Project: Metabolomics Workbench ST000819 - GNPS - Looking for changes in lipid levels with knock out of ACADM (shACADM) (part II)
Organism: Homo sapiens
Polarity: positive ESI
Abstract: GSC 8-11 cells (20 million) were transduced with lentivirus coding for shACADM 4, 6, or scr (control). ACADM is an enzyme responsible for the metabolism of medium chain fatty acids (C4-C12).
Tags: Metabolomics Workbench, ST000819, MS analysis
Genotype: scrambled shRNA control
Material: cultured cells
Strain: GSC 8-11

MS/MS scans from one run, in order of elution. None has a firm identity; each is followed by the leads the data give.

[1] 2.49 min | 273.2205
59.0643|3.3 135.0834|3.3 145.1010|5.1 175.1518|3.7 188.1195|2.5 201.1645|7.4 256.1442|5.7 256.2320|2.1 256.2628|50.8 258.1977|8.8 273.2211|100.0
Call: Composition C19H29O+; not identified further. May be an in-source fragment.

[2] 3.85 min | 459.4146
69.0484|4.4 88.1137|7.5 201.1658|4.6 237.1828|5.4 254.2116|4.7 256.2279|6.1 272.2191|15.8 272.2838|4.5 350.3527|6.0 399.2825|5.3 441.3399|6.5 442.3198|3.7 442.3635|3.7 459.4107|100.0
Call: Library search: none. No formula scored well.

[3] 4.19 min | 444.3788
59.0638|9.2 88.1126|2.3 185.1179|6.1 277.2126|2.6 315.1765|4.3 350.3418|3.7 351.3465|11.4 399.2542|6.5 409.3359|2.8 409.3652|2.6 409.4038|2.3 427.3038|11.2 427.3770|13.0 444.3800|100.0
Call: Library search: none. No formula scored well. By mass alone: 88.1126 C5H14N+.
